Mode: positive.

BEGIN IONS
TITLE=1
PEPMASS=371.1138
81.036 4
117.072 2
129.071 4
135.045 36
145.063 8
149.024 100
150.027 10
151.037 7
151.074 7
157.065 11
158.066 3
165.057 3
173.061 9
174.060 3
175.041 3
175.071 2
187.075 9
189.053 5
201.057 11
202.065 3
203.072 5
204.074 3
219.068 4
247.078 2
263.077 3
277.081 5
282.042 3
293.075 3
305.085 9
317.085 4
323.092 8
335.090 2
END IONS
Tentatively OC1OCC2C(c3ccc4c(c3)OCO4)OC(c3ccc4c(c3)OCO4)C12 or a related isomer (C20H18O7, [M+H]+). Class: Furanoid lignans. Observed at 11.3 min.
Structure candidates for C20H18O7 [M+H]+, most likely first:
  0.15 Sesaminone, O=C(c1ccc2c(c1)OCO2)C1COC(c2ccc3c(c2)OCO3)C1CO
  0.09 4-Hydroxysesamin, OC1OC(c2ccc3c(c2)OCO3)C2COC(c3ccc4c(c3)OCO4)C12
  0.07 paulownin, OC12COC(c3ccc4c(c3)OCO4)C1COC2c1ccc2c(c1)OCO2
  0.03 OC1OCC2C(c3ccc4c(c3)OCO4)OC(c3ccc4c(c3)OCO4)C12
  0.03 OC1(c2ccc3c(c2)OCO3)OCC2C(c3ccc4c(c3)OCO4)OCC21 (in silico)
  0.63 none of these
Peak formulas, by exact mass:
  323.092 = C19H15O5+ loss of CH4O2
  189.053 = C11H9O3+
  187.075 = C12H11O2+
  157.065 = C11H9O+
  151.074 = C9H11O2+
  151.037 = C8H7O3+
  145.063 = C10H9O+
  129.071 = C10H9+

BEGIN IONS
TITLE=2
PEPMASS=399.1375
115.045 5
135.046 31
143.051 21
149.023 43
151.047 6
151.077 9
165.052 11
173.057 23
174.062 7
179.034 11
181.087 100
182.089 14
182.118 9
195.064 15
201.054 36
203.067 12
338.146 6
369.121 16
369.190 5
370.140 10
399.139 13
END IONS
Ion formula probably C22H23O7+. Observed at 15.4 min.
Peak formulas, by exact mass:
  399.139 = precursor
  201.054 = C12H9O3+
  195.064 = C10H11O4+
  181.087 = C10H13O3+
  179.034 = C9H7O4+
  143.051 = C10H7O+

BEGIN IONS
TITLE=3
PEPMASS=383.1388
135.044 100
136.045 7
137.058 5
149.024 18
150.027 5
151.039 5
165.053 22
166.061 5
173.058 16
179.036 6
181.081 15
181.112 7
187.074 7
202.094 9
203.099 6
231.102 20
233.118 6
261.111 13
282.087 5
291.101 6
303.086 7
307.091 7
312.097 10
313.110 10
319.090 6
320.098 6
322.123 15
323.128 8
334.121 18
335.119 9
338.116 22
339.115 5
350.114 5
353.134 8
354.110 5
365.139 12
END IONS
Reads as calcium adduct ion (CaC14H31O7S+). Observed at 12.7 min.

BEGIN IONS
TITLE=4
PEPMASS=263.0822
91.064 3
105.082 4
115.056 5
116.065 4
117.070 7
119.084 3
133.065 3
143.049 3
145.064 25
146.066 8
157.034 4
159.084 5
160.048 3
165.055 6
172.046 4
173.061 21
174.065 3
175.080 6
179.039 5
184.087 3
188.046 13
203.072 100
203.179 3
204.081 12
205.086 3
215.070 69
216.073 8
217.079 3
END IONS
Likely metal adduct ion. Observed at 14.0 min.

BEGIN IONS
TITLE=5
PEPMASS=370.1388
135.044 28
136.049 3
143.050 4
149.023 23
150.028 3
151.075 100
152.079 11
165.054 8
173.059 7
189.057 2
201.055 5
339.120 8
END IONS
Ion formula C21H21O6+; adduct and structure open. The selected precursor is its M+1 isotope peak. Observed at 10.5 min.

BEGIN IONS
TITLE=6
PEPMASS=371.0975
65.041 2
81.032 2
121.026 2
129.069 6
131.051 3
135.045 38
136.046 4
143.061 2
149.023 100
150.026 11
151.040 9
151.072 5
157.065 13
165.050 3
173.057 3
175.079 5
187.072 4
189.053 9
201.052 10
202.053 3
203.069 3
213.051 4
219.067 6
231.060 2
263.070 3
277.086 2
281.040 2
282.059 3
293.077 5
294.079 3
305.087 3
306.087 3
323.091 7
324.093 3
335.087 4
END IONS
Ion formula probably C16H19O10+. This spectrum alone may not be enough to confirm it. Observed at 11.5 min.
Peak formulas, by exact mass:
  219.067 = C12H11O4+
  201.052 = C12H9O3+
  189.053 = C11H9O3+
  157.065 = C11H9O+
  151.040 = C8H7O3+
  129.069 = C10H9+

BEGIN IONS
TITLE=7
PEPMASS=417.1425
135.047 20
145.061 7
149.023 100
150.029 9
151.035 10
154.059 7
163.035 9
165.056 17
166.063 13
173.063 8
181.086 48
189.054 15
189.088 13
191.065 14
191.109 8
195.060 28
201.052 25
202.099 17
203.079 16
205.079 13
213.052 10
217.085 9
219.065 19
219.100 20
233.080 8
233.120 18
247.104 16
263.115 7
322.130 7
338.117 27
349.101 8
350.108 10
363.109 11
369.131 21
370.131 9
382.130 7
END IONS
Reads as calcium adduct ion (CaC17H29O9+). Observed at 10.9 min.

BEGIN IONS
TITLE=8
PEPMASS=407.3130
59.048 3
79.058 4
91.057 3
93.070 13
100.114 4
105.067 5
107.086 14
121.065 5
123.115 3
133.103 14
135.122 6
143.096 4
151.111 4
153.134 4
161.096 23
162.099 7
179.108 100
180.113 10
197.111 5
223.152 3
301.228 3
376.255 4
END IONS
Ion C25H43O4+, likely [M+H]+ of C25H42O4; structure open. Observed at 23.3 min.
Structure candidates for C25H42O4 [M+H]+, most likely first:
  0.21 CCCCCCCCCCCCCC(=O)OC1CC(C)(C)C2=CC(=O)OC2(C)C1 (in silico)
  0.79 none of these
Peak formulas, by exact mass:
  179.108 = C11H15O2+
  161.096 = C11H13O+
  151.111 = C10H15O+
  121.065 = C8H9O+
  107.086 = C8H11+
  93.070 = C7H9+

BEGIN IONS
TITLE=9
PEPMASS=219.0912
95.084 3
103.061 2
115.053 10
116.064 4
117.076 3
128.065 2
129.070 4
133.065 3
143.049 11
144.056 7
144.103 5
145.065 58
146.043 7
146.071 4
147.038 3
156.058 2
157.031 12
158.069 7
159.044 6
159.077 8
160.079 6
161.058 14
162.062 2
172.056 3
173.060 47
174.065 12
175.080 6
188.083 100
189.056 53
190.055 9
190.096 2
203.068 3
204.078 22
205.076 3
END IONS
Reads as calcium adduct ion (CaC8H19O4+). Observed at 13.3 min.

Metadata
Organism: Eremophila calorhabdos
Mass spectrometer: micrOTOF-Q II
Material: leaf extract
Setting: eremean
Phylogenetic clade: h14
Study: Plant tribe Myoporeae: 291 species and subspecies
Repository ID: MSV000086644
